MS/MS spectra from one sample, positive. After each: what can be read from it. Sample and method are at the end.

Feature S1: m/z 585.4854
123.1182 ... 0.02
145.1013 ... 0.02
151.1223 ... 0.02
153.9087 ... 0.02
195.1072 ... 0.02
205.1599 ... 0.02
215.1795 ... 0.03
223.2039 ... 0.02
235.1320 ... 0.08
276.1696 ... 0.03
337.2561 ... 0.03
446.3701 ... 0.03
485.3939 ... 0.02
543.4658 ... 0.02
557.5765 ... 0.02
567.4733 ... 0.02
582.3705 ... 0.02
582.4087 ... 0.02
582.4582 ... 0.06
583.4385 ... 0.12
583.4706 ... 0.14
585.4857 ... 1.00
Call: Best ion formula, uncertain: C38H65O4+. A better scan would help confirm this. Elutes at 785 s.

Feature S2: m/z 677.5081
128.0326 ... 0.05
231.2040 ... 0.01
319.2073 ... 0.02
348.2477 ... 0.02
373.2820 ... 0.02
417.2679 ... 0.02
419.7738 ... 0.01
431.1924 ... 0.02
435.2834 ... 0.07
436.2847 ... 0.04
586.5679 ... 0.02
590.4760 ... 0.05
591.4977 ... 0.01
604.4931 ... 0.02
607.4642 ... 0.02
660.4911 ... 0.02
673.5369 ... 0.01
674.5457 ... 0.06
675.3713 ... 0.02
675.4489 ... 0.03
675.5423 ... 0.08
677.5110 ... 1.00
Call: The ion is C37H70N2NaO7+. Another ion of the same compound would help confirm this. Elutes at 785 s.

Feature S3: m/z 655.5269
106.0523 ... 0.06
145.0608 ... 0.14 = C5H9N2O3+
233.2255 ... 0.16
251.2382 ... 0.15 = C17H31O+
280.2669 ... 0.25 = C18H34NO+
308.2600 ... 0.63 = C19H34NO2+
309.2666 ... 0.15
326.2614 ... 0.10
330.2637 ... 0.11 = C18H36NO4+
395.2896 ... 0.15
406.2435 ... 0.07
413.3030 ... 0.18 = C22H41N2O5+
414.3115 ... 0.08
550.4881 ... 0.12 = C34H64NO4+
559.4587 ... 0.08 = C32H63O7+ (C5H8N2 lost)
593.6705 ... 0.07
637.5074 ... 0.21
638.5117 ... 0.13
651.4987 ... 0.08
652.5050 ... 0.27
653.5077 ... 0.99
655.5258 ... 1.00 = C37H71N2O7+ (precursor)
Call: C37H71N2O7+; most likely C37H70N2O7 as [M+H]+. No structure assigned. Confidence 0.93. Elutes at 785 s.
Chance of each structure for C37H70N2O7 [M+H]+: CC(C)CCCCCCCCCCCC(=O)OC(CCCCCCCCCCCC(C)C)CC(=O)NCC(=O)NC(CO)C(=O)O (0.44); NAGlySer 15:0/17:0, CCCCCCCCCCCCCCC(=O)OC(CCCCCCCC)CCCCCCCC(=O)NCC(=O)NC(CO)C(=O)O (0.13); other (0.43)

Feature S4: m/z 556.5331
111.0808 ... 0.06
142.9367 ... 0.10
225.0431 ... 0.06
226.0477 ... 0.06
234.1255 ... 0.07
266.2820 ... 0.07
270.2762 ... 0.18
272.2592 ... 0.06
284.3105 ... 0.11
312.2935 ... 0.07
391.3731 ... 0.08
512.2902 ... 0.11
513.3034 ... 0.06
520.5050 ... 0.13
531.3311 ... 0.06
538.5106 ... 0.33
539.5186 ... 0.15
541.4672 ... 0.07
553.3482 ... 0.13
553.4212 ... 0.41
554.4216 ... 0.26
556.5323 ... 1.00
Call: The ion is C34H70NO4+. A better scan would help confirm this. Elutes at 785 s.

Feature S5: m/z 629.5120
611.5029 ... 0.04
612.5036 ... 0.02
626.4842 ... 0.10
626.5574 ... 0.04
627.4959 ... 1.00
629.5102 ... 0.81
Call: Best ion formula, uncertain: C38H70NaO5+. Elutes at 786 s.

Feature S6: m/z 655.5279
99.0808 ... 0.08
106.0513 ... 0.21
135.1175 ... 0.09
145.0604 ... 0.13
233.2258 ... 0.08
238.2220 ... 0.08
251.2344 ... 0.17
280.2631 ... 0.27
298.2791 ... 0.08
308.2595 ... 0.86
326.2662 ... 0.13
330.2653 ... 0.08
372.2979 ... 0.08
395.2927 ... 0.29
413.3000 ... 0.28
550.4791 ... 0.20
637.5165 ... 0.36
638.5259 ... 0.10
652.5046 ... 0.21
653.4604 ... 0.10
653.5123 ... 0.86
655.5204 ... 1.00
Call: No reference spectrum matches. No confident formula. Precursor loses H2O to 637.5165. Low-mass fragments fit 145.0604 C5H9N2O3+. Elutes at 786 s.

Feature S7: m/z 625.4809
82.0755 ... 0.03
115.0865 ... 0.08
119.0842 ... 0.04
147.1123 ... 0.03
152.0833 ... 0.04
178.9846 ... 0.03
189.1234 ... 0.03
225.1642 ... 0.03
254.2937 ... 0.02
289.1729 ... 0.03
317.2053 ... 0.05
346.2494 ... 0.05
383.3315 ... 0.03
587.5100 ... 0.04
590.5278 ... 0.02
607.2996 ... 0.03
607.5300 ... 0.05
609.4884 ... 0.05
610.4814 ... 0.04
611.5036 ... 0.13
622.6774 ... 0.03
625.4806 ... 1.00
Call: Best ion formula, uncertain: C38H66NaO5+. Another ion of the same compound would help confirm this. Elutes at 786 s.

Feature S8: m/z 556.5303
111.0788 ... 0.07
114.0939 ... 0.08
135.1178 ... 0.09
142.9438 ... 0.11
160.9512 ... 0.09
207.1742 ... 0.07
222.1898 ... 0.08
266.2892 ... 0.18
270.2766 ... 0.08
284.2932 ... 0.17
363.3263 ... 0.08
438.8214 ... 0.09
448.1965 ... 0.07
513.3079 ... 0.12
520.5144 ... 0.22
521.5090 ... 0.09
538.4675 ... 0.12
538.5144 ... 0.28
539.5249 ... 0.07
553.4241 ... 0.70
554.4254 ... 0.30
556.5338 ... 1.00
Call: Best ion formula, uncertain: C34H70NO4+. Elutes at 786 s.

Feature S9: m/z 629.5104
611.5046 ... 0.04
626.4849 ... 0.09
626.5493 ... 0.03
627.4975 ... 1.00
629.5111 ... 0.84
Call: Best ion formula, uncertain: C38H70NaO5+. Elutes at 787 s.

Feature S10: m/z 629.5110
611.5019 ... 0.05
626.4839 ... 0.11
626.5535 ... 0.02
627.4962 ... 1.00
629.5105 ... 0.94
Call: Best ion formula, uncertain: C38H70NaO5+. Elutes at 788 s.

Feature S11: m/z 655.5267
83.0849 ... 0.12 = C6H11+
106.0520 ... 0.24 = C3H8NO3+
135.1202 ... 0.15
145.0609 ... 0.14 = C5H9N2O3+
163.0699 ... 0.12
251.2398 ... 0.26 = C17H31O+
280.2675 ... 0.25 = C18H34NO+
281.2635 ... 0.10
308.2582 ... 0.46 = C19H34NO2+
309.2608 ... 0.14
326.2701 ... 0.26 = C19H36NO3+
330.2579 ... 0.10
395.2809 ... 0.18
413.3000 ... 0.16 = C22H41N2O5+
414.3222 ... 0.11 = C23H44NO5+
431.3144 ... 0.10 = C22H43N2O6+
550.4818 ... 0.14 = C34H64NO4+
637.5202 ... 0.29 = C37H69N2O6+ (H2O lost)
638.5237 ... 0.19
652.5065 ... 0.27
653.5119 ... 0.81
655.5276 ... 1.00 = C37H71N2O7+ (precursor)
Call: The ion is C37H71N2O7+. Class: Carboxylic acids and derivatives. Confidence 1.00. Elutes at 788 s.

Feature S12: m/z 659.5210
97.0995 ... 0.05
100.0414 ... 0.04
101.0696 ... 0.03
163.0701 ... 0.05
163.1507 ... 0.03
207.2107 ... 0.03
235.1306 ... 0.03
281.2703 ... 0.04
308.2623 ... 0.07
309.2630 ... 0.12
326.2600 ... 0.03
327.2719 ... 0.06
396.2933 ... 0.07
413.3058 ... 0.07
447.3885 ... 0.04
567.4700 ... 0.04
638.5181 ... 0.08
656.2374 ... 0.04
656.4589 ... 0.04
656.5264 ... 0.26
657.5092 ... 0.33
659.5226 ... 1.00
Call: Best ion formula, uncertain: C39H72NaO6+. Another ion of the same compound would help confirm this. Elutes at 788 s.

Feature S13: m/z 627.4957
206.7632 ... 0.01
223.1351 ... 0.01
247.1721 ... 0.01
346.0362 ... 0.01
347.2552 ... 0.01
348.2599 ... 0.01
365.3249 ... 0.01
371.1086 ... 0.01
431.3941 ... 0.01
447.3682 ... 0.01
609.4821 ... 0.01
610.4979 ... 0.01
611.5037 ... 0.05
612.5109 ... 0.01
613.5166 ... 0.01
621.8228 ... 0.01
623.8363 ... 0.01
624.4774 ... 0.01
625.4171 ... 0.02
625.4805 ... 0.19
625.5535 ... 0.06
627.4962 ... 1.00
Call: Best ion formula, uncertain: C40H67O5+. A better scan would help confirm this. Elutes at 789 s.

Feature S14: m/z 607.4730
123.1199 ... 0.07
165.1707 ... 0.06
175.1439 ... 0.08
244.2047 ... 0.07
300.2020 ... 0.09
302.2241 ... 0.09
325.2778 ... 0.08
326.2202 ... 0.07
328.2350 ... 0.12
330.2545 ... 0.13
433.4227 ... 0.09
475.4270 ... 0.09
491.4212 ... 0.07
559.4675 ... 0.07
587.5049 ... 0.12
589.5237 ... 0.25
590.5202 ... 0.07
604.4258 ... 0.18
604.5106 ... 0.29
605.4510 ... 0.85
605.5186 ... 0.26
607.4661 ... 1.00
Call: Best ion formula, uncertain: C38H64NaO4+. Another ion of the same compound would help confirm this. Elutes at 789 s.

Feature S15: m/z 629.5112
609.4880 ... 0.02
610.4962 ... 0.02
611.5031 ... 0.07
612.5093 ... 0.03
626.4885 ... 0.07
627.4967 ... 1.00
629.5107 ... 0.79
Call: Best ion formula, uncertain: C38H70NaO5+. Elutes at 790 s.

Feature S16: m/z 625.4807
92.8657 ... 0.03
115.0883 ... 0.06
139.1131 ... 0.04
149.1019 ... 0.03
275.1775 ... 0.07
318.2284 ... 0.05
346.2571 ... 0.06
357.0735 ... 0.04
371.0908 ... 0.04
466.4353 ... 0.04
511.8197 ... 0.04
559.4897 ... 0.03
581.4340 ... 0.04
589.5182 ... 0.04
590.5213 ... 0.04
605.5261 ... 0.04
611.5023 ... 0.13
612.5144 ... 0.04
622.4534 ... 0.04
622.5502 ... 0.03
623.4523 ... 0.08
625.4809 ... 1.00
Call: Best ion formula, uncertain: C38H66NaO5+. Another ion of the same compound would help confirm this. Elutes at 790 s.

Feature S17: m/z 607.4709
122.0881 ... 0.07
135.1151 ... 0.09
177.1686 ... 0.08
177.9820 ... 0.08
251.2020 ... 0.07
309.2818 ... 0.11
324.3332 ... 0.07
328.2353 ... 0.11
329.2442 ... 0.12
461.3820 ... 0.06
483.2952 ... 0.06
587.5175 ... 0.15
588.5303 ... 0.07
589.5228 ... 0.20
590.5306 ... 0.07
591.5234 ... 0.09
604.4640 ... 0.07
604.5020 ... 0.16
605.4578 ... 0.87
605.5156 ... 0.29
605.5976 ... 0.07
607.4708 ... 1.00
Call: Best ion formula, uncertain: C38H64NaO4+. Another ion of the same compound would help confirm this. Elutes at 791 s.

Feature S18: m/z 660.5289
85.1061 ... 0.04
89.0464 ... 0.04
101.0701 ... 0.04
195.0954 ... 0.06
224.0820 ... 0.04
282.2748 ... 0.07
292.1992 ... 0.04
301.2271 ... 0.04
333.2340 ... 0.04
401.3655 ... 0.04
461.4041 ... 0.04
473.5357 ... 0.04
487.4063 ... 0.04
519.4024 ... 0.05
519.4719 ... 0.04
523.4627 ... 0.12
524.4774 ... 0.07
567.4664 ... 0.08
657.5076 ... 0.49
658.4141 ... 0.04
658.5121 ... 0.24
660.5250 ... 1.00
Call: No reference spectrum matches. No confident formula. Low-mass fragments fit 101.0701 C4H9N2O+. Elutes at 792 s.

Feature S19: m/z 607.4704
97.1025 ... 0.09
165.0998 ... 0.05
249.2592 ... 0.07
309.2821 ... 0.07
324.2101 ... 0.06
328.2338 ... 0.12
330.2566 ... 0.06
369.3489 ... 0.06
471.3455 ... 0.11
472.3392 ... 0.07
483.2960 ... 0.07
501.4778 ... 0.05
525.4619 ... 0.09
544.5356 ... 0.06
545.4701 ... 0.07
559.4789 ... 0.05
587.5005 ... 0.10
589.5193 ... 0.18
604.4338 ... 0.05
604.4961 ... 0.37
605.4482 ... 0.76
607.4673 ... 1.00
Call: Best ion formula, uncertain: C38H64NaO4+. Another ion of the same compound would help confirm this. Elutes at 792 s.

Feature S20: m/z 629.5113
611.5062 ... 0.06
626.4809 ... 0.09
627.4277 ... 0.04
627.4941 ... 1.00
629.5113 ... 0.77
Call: Best ion formula, uncertain: C38H70NaO5+. Elutes at 792 s.

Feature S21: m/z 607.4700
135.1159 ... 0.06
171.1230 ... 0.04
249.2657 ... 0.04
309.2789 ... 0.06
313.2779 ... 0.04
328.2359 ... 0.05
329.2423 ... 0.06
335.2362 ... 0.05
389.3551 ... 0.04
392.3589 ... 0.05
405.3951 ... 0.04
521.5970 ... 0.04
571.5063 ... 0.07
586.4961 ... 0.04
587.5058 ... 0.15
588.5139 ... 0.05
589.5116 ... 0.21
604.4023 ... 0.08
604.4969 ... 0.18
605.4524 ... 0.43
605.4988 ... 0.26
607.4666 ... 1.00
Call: Best ion formula, uncertain: C38H64NaO4+. Another ion of the same compound would help confirm this. Elutes at 793 s.

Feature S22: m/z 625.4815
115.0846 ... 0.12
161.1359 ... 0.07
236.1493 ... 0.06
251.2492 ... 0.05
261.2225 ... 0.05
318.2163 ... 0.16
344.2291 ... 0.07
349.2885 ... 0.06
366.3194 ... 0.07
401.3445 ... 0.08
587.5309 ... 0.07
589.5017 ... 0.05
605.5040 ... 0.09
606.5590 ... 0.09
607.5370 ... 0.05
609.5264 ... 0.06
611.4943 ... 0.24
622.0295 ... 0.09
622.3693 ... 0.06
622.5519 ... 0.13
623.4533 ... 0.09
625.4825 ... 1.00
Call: Best ion formula, uncertain: C38H66NaO5+. Another ion of the same compound would help confirm this. Elutes at 793 s.

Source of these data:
Species: Mus musculus
Acquired on: maXis
Antibiotics: none
Extract: ethanol-water (9:1)
Time: 6 months
Genotype: Cd8a knockout
Method: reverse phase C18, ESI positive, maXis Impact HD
Strain: B6
Health: FVB NASH driven HCC, CD8ko
Material: feces
Treatment: high-fat diet
Project: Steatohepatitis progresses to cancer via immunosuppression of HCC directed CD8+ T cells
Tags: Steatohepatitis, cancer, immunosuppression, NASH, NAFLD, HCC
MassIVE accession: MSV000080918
